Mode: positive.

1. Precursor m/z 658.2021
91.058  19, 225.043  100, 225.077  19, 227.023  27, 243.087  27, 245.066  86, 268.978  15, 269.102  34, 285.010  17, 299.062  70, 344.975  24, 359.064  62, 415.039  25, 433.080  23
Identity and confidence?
No confident formula. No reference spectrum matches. Eluted at 12.0 min.

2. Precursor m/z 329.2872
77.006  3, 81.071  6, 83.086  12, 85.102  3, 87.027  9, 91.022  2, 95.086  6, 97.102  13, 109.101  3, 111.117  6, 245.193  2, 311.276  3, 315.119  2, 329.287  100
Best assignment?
C20H41OS+; most likely C20H40OS as [M+H]+. No structure assigned. Estimated probability 0.73. Eluted at 12.0 min.
Peak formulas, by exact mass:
  77.006 C2H5OS+
  81.071 C6H9+
  83.086 C6H11+
  85.102 C6H13+
  87.027 C4H7S+
  91.022 C3H7OS+
  95.086 C7H11+
  97.102 C7H13+
  109.101 C8H13+
  111.117 C8H15+
  245.193 C14H29OS+
  329.287 precursor

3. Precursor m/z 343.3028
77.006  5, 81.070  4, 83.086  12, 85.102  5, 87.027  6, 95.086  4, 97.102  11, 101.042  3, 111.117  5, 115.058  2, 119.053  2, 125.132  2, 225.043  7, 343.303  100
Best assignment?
Small ions: 125.132 C9H17+, 111.117 C8H15+, 97.102 C7H13+, 95.086 C7H11+. No confident formula. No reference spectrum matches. Eluted at 12.0 min.

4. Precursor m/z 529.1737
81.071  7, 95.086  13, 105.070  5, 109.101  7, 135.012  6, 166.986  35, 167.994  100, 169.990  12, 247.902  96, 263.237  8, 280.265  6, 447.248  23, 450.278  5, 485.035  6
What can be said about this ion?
Small ions: 109.101 C8H13+, 105.070 C8H9+, 95.086 C7H11+. No confident formula. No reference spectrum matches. Eluted at 12.1 min.

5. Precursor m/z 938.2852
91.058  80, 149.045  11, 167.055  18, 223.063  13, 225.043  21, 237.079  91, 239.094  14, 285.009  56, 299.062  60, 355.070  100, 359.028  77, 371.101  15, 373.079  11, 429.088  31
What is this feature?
Reads as siloxane background ion. Estimated probability 0.95. Eluted at 12.1 min.

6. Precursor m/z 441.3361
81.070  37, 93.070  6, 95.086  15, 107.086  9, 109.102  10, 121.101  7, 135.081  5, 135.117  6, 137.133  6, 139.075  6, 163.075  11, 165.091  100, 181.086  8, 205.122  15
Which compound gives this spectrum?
C29H45O3+; most likely C29H44O3 as [M+H]+. No structure assigned. Likely class: Prenol lipids. Estimated probability 0.79. Eluted at 12.1 min.
Peak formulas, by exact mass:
  81.070 C6H9+
  93.070 C7H9+
  95.086 C7H11+
  107.086 C8H11+
  109.102 C8H13+
  121.101 C9H13+
  135.081 C9H11O+
  135.117 C10H15+
  137.133 C10H17+
  139.075 C8H11O2+
  163.075 C10H11O2+
  165.091 C10H13O2+
  181.086 C10H13O3+
  205.122 C13H17O2+
Chance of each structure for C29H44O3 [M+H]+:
  Vatiquinone, CC(C)=CCCC(C)=CCCC(C)=CCCC(C)(O)CCC1=C(C)C(=O)C(C)=C(C)C1=O: 41%
  13'-hydroxy-alpha-tocotrienol, CC(=CCCC(C)=CCCC(C)=CCCC1(C)CCc2c(C)c(O)c(C)c(C)c2O1)CO: 13%
  CC(C)=CCCC(C)=CCCC(C)=CCCC1(C)CCc2c(CO)c(O)c(C)c(C)c2O1: 6%
  none of these: 40%

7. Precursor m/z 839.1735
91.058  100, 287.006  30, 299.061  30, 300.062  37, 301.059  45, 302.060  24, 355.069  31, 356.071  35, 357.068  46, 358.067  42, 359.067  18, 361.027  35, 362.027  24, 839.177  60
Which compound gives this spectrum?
No confident formula. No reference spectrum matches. Eluted at 12.2 min.

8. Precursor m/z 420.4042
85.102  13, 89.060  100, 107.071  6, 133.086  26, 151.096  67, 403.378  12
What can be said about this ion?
Tentatively 2-[2-(2-octadecoxyethoxy)ethoxy]ethanol, CCCCCCCCCCCCCCCCCCOCCOCCOCCO or a related isomer (C24H50O4, [M+NH4]+). Estimated probability 0.66. Eluted at 12.5 min.
Peak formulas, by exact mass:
  85.102 C6H13+
  107.071 C4H11O3+
  151.096 C6H15O4+
  403.378 C24H51O4+
Chance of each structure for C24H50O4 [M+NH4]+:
  2-[2-(2-octadecoxyethoxy)ethoxy]ethanol, CCCCCCCCCCCCCCCCCCOCCOCCOCCO: 66%
  CC(C)CCCCCCCCCCCCCCCOCCOCCOCCO (in silico): 3%
  none of these: 31%

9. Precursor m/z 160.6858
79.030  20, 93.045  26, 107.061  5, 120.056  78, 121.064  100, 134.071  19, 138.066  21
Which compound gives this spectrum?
No confident formula. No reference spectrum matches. Eluted at 12.5 min.

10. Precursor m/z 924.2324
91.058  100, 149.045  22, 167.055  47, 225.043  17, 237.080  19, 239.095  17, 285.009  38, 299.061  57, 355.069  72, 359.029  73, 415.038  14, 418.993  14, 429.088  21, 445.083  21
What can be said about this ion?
Reads as siloxane background ion. Estimated probability 0.95. Eluted at 12.6 min.

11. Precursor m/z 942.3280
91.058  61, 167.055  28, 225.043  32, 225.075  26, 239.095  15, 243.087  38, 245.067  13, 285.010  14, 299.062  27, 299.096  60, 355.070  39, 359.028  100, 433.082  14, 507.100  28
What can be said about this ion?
Reads as siloxane background ion. Estimated probability 0.95. Eluted at 12.8 min.

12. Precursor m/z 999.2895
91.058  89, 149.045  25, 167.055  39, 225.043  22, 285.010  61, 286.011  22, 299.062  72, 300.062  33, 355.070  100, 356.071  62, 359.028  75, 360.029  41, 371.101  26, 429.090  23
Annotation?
Reads as siloxane background ion. Estimated probability 0.95. Eluted at 12.8 min.

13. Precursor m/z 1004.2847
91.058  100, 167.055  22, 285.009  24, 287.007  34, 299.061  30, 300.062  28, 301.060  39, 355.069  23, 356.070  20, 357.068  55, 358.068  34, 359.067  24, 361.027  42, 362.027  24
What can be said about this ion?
No confident formula. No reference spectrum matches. Eluted at 13.0 min.

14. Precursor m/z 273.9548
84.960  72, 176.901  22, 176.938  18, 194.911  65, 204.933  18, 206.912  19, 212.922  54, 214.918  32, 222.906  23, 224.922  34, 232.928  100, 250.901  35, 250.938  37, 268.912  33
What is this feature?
Reads as inorganic or metal-containing ion. Estimated probability 0.80. Eluted at 13.2 min.

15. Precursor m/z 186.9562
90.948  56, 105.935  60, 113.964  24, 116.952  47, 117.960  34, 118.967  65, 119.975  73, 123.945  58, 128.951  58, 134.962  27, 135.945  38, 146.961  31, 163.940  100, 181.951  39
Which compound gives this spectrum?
Reads as inorganic or metal-containing ion. Estimated probability 0.80. Eluted at 13.5 min.

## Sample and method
Source given for the study: environmental samples
Mass spectrometer: Q Exactive
Setting: reef
Material: seawater dissolved organic matter
Depth (m): 10
Method: C18 reverse phase, Q Exactive
Extract: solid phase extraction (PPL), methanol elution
Project: DOM samples from Aruba 2019
